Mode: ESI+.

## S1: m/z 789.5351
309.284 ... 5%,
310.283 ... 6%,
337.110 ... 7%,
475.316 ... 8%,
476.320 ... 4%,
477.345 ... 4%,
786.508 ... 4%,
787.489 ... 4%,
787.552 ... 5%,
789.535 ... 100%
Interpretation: Best ion formula, uncertain: C40H78NaO13+. This ion alone may not settle the call. tR 452 s.

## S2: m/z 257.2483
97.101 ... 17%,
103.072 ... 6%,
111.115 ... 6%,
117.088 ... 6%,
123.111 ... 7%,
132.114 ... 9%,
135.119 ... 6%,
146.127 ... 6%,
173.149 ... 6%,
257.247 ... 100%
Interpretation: The ion is C16H33O2+. This scan alone may not settle the call. tR 452 s.

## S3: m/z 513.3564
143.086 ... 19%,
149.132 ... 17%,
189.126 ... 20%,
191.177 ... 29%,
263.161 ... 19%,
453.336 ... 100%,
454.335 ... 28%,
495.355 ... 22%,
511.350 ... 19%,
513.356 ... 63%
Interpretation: Best ion formula, uncertain: C32H49O5+. tR 450 s.

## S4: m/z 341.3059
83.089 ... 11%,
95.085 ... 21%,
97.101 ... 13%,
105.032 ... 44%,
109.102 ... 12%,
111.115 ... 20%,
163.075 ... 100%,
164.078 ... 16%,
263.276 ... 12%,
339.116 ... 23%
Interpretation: Best ion formula, uncertain: C21H41O3+. tR 450 s.

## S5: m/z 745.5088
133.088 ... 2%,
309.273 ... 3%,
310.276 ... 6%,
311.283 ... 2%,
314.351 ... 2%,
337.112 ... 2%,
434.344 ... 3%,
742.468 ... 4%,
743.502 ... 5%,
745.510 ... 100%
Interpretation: Best ion formula, uncertain: C38H74NaO12+. This scan alone may not settle the call. tR 453 s.

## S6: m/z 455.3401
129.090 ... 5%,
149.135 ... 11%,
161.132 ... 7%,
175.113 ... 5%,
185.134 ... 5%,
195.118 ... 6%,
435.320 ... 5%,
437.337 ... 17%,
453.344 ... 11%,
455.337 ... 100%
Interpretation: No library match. Formula: undetermined. Fragments with one fitting formula: 161.132 C12H17+. tR 454 s.

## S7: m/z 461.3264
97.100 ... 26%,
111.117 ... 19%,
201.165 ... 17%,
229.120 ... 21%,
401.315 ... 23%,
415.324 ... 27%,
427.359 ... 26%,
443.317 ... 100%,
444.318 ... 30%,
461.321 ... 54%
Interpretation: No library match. Formula: undetermined. Fragments with one fitting formula: 111.117 C8H15+. tR 451 s.

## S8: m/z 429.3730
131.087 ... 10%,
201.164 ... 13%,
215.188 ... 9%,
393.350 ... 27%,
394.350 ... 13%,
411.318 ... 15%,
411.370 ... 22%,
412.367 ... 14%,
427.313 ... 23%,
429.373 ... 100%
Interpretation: Best ion formula, uncertain: C29H49O2+. tR 450 s.

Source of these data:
Organism: Homo sapiens
Mass spectrometer: maXis
Preparation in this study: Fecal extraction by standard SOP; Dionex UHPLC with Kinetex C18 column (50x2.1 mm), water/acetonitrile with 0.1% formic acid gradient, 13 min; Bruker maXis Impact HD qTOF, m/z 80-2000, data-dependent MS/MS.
Material: feces
Dataset: Danone fermentation study
Keywords: fecal, fermentation, fermented foods
